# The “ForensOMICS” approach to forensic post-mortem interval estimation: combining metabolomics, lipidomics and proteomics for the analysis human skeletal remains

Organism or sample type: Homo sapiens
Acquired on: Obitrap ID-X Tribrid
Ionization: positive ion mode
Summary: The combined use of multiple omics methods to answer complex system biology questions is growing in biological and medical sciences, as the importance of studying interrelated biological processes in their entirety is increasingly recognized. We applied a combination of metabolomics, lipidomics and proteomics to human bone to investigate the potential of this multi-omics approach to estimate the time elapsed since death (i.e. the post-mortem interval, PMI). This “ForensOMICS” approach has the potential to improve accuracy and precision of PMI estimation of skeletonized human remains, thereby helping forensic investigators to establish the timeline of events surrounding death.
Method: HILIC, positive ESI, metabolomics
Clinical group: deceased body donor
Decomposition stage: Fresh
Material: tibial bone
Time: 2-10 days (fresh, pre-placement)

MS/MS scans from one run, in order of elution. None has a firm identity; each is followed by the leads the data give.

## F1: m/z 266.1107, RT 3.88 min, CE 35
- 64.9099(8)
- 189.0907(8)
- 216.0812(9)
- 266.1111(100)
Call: Ion formula C10H17N3NaO4+; adduct and structure open. Another ion of the same compound would help confirm this.

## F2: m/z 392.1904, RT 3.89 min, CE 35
- 63.8927(1)
- 65.0600(1)
- 84.8809(1)
- 89.0594(2) C4H9O2+
- 202.0173(1)
- 208.1047(4) C8H15N3NaO2+
- 323.3932(1)
- 347.1683(5) C15H24N4NaO4+ (loss of CH3NO)
- 374.1801(5)
- 382.9953(1)
- 392.1900(100) C16H27N5NaO5+ precursor
Call: Ion formula probably C16H27N5NaO5+.

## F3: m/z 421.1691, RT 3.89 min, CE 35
- 80.8820(1)
- 89.0594(2) C4H9O2+
- 109.0796(1)
- 137.0191(1) C2H5N2O5+
- 139.9046(1)
- 223.1042(5) C9H16N2NaO3+
- 244.9736(1)
- 280.1258(2) C11H19N3NaO4+
- 355.8217(1)
- 361.1468(1) C15H22N4NaO5+ (loss of C2H4O2)
- 393.1745(2)
- 421.1687(100) C17H26N4NaO7+ precursor
Call: Ion formula probably C17H26N4NaO7+. Another ion of the same compound would help confirm this.

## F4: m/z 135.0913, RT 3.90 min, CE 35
- 71.0619(9)
- 80.0493(13) C5H6N+ (loss of C3H5N)
- 106.0885(12)
- 107.0602(29) C6H7N2+ (loss of C2H4)
- 120.8654(9)
- 135.0914(100) C8H11N2+ precursor
Call: C8H11N2+; most likely C8H10N2 as [M+H]+. No structure assigned.
Structure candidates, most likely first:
30% 6,7-Dihydro-5-methyl-5H-cyclopenta[b]pyrazine, CC1CCc2nccnc21 as [M+H]+
10% 5,6,7,8-tetrahydroquinoxaline, c1cnc2c(n1)CCCC2 as [M+H]+
3% 2-ethenyl-1-ethylpyrimidin-1-ium, C=Cc1nccc[n+]1CC as [M]+
57% none of these

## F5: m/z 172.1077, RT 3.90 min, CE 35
- 55.0176(21) C3H3O+
- 55.0539(7) C4H7+
- 60.0553(100)
- 69.0695(12) C5H9+
- 86.0412(4)
- 87.0436(14) C4H7O2+ (loss of C3H7N3)
- 96.0804(18) C6H10N+ (loss of CH4N2O2)
- 98.0007(5)
- 100.0390(10) C4H6NO2+ (loss of C3H8N2)
- 109.0854(5)
- 114.0909(21) C6H12NO+ (loss of CH2N2O)
- 115.0386(40)
- 125.1422(4)
- 142.0602(5) C5H8N3O2+ (loss of C2H6)
- 148.0436(4)
- 157.0965(7)
Call: C7H14N3O2+; most likely C7H13N3O2 as [M+H]+. No structure assigned.

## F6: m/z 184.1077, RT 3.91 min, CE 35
- 69.0445(18) C3H5N2+
- 70.0648(100) C4H8N+
- 71.0488(14) C4H7O+
- 74.0597(17) C3H8NO+
- 84.0500(7)
- 92.1126(8)
- 98.0596(8) C5H8NO+ (loss of C3H6N2O)
- 99.0629(20)
- 113.0580(19)
- 138.1021(20) C7H12N3+ (loss of CH2O2)
- 139.0859(10) C7H11N2O+ (loss of CH3NO)
- 151.9230(6)
- 154.0970(21) C7H12N3O+ (loss of CH2O)
- 166.0970(86) C8H12N3O+ (loss of H2O)
- 184.1075(35) C8H14N3O2+ precursor
Call: Ion formula C8H14N3O2+; adduct and structure open. A better scan would help confirm this.

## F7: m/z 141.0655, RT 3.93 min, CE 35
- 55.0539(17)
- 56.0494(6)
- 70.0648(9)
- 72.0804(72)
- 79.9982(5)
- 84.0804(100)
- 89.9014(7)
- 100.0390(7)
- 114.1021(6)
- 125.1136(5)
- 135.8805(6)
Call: Ion formula probably C6H9N2O2+. Much of the strong signal is not assigned to this ion.

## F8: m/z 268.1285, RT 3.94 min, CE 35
- 64.9047(26)
- 67.1011(25)
- 70.0649(68) C4H8N+
- 72.0304(29)
- 73.0282(33) C3H5O2+
- 86.0962(26) C5H12N+
- 110.9064(28)
- 116.0700(76) C5H10NO2+
- 125.0705(100) C6H9N2O+
- 153.0653(29) C7H9N2O2+
- 159.8534(27)
- 246.7804(27)
- 261.2629(27)
- 268.1266(31) C12H18N3O4+ precursor
Call: Ion formula probably C12H18N3O4+. Class: Carboxylic acids and derivatives.

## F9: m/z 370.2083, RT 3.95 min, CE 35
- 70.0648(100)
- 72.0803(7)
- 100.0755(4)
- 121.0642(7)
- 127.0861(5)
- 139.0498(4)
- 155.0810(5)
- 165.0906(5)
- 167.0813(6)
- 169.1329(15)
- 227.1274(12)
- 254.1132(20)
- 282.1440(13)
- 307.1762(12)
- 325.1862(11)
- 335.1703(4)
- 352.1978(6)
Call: Neutral losses: CH3NO to 325.1862. No confident formula. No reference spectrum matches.

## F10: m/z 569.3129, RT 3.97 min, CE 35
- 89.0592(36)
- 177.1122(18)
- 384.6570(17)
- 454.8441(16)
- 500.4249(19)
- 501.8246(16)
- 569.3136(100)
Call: Likely dodecaethylene glycol, OCCOCCOCCOCCOCCOCCOCCOCCOCCOCCOCCOCCO (C24H50O13, [M+Na]+).

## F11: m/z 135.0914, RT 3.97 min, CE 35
- 71.9184(25)
- 80.0492(45) C5H6N+ (loss of C3H5N)
- 107.0599(44) C6H7N2+ (loss of C2H4)
- 119.9997(23)
- 135.0912(100) C8H11N2+ precursor
Call: C8H11N2+; most likely C8H10N2 as [M+H]+. No structure assigned. The spectrum may be mixed.
Structure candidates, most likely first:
34% 6,7-Dihydro-5-methyl-5H-cyclopenta[b]pyrazine, CC1CCc2nccnc21 as [M+H]+
4% 6-ethenyl-1-ethylpyrimidin-1-ium, C=Cc1ccnc[n+]1CC as [M]+
62% none of these

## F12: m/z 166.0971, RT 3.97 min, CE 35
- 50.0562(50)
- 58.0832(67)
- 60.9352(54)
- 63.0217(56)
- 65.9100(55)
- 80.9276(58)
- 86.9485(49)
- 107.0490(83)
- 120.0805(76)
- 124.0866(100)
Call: Ion formula probably C8H12N3O+.

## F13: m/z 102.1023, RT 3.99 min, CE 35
- 60.0553(23)
- 60.0805(33) C3H10N+ (loss of CH2N2)
- 85.0757(28) C4H9N2+ (loss of NH3)
- 102.1022(100) C4H12N3+ precursor
Call: [M+H]+ of C4H11N3; best candidate, uncertain: 2-propylguanidine, CCCN=C(N)N. Class: Organonitrogen compounds.
Structure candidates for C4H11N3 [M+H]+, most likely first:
53% 2-propylguanidine, CCCN=C(N)N
47% none of these

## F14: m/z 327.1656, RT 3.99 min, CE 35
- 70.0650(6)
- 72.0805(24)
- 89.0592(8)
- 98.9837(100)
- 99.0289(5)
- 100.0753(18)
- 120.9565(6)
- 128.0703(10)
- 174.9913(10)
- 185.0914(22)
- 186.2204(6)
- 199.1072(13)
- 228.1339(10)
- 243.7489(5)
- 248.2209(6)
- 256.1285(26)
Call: No confident formula. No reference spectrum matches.

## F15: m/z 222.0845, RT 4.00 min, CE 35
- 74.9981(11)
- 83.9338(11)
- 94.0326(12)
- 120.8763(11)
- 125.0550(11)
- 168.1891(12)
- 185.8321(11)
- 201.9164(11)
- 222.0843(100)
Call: Ion formula C8H13N3NaO3+; adduct and structure open. Another ion of the same compound would help confirm this.

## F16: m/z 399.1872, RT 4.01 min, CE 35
- 70.0648(94) C4H8N+
- 82.9688(12)
- 116.0701(61) C5H10NO2+
- 128.0702(100) C6H10NO2+
- 142.0498(15) C6H8NO3+
- 151.1619(14)
- 173.0915(55) C7H13N2O3+
- 199.1076(16) C9H15N2O3+
- 201.1230(42) C9H17N2O3+
- 227.1015(32) C10H15N2O4+
- 275.9762(16)
- 284.1235(25) C12H18N3O5+
- 296.2939(18)
- 322.2637(18)
- 381.1749(26) C17H25N4O6+ (loss of H2O)
Call: Ion formula probably C17H27N4O7+.

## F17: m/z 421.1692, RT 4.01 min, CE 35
- 64.9025(3)
- 83.9480(3)
- 208.9522(3)
- 324.1154(9) C12H19N3NaO6+ (loss of C5H7NO)
- 353.8300(3)
- 403.1580(3) C17H24N4NaO6+ (loss of H2O)
- 421.1688(100) C17H26N4NaO7+ precursor
Call: C17H26N4NaO7+; most likely C17H26N4O7 as [M+Na]+. No structure assigned. Class: Polypeptides. Another ion of the same compound would help confirm this.

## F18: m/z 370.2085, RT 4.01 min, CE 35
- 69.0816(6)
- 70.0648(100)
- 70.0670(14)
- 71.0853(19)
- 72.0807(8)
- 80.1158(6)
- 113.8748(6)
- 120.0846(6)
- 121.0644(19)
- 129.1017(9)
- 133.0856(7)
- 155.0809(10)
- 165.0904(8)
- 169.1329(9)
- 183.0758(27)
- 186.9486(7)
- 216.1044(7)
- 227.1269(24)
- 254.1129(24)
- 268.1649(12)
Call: No confident formula. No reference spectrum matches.

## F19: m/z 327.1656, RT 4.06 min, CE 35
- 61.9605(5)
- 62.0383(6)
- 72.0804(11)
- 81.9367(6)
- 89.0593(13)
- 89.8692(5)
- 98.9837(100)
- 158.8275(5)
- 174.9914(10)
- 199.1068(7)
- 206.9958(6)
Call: No confident formula. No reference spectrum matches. The spectrum may be mixed.
